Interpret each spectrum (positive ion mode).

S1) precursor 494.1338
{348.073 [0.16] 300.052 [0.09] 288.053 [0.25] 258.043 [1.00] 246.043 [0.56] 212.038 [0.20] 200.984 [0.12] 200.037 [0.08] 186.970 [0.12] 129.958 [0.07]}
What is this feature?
Ranked ion formulas (unconfirmed): C19H28NO12S+ (score 0.12, explains 92%). Elutes at 1.0 min.

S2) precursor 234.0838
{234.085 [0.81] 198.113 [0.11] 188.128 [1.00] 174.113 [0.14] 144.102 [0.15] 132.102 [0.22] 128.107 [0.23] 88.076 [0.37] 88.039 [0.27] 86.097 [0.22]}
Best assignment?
Ion formula C9H13N3NaO3+; adduct and structure open. Another ion of the same compound would help confirm this. Elutes at 1.0 min.

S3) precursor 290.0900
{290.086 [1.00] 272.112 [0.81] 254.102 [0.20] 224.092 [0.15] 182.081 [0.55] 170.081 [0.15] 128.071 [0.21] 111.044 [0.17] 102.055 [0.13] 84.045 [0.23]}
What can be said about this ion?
Low-mass fragments fit 128.071 C6H10NO2+, 111.044 C6H7O2+, 102.055 C4H8NO2+, 84.045 C4H6NO+. Often a marker: 84.045 (glutamate or glutamine fragment); isomers are possible. Elutes at 1.1 min.

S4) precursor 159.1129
{159.112 [0.11](C7H15N2O2+ precursor) 117.102 [0.15](C5H13N2O+ loss of C2H2O) 101.060 [0.04] 100.076 [1.00](C5H10NO+ loss of C2H5NO) 99.092 [0.13](C5H11N2+ loss of C2H4O2) 99.044 [0.05](C5H7O2+ loss of C2H8N2) 97.029 [0.03] 86.060 [0.06](C4H8NO+ loss of C3H7NO) 81.034 [0.03]}
What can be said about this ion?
Tentatively N-(3-acetamidopropyl)acetamide, CC(=O)NCCCNC(C)=O (C7H14N2O2, [M+H]+). Class: Carboxylic acids and derivatives. Estimated probability 0.70. Elutes at 1.2 min.
Ranked candidates for C7H14N2O2 [M+H]+: 70% N-(3-acetamidopropyl)acetamide, CC(=O)NCCCNC(C)=O; 30% none of these

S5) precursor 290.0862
{290.086 [1.00](C11H16NO8+ precursor) 272.112 [0.25] 254.103 [0.08] 202.072 [0.07](C8H12NO5+ loss of C3H4O3) 182.081 [0.17](C9H12NO3+ loss of C2H4O5) 172.097 [0.06](C8H14NO3+ loss of C3H2O5) 128.071 [0.08](C6H10NO2+ loss of C5H6O6) 126.091 [0.05](C7H12NO+ loss of C4H4O7) 102.055 [0.09](C4H8NO2+ loss of C7H8O6) 84.045 [0.09](C4H6NO+)}
Which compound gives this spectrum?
Ion formula probably C11H16NO8+. A better scan would help confirm this. Estimated probability 0.76. Elutes at 1.2 min.

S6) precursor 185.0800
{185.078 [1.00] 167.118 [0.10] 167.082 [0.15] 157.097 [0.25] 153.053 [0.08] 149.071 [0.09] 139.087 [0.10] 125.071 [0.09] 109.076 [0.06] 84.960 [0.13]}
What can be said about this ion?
Low-mass fragments fit 109.076 C6H9N2+. Elutes at 1.2 min.

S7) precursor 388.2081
{388.210 [0.46](C17H30N3O7+ precursor) 370.198 [0.31](C17H28N3O6+ loss of H2O) 352.188 [0.27](C17H26N3O5+ loss of 2 H2O) 334.176 [0.30](C17H24N3O4+ loss of 3 H2O) 304.165 [1.00](C16H22N3O3+ loss of CH8O4) 226.155 [0.11](C11H20N3O2+ loss of C6H10O5) 209.129 [0.44](C11H17N2O2+ loss of C6H13NO5) 207.113 [0.81](C11H15N2O2+ loss of C6H15NO5) 179.118 [0.97](C10H15N2O+) 125.071 [0.10](C6H9N2O+)}
Which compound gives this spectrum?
Likely formula C17H29N3O7 ([M+H]+, ion C17H30N3O7+). Class: Carboxylic acids and derivatives. Estimated probability 0.84. Elutes at 1.4 min.
Ranked candidates for C17H29N3O7 [M+H]+: 20% O=C(CNCCCCC1NC(=O)C2CCCN2C1=O)C(O)C(O)C(O)CO (in silico); 80% none of these

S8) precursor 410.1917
{410.190 [0.50](C17H29N3NaO7+ precursor) 374.170 [0.09] 326.144 [0.05] 290.147 [1.00](C13H21N3NaO3+ loss of C4H8O4) 248.137 [0.14](C11H19N3NaO2+ loss of C6H10O5) 143.032 [0.05](C4H8NaO4+)}
What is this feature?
Likely formula C17H29N3O7 ([M+Na]+, ion C17H29N3NaO7+). Class: Carboxylic acids and derivatives. Another ion of the same compound would help confirm this. Estimated probability 0.78. Elutes at 1.4 min.

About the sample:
Sample origin: Fusarium culmorum and Serratia plymuthica
Instrument: Q-Exactive
Preparation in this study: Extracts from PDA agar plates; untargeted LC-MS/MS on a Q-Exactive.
Medium: PDA agar
Treatment: co-culture interaction zone
Data set: Fusarium - Serratia Interaction
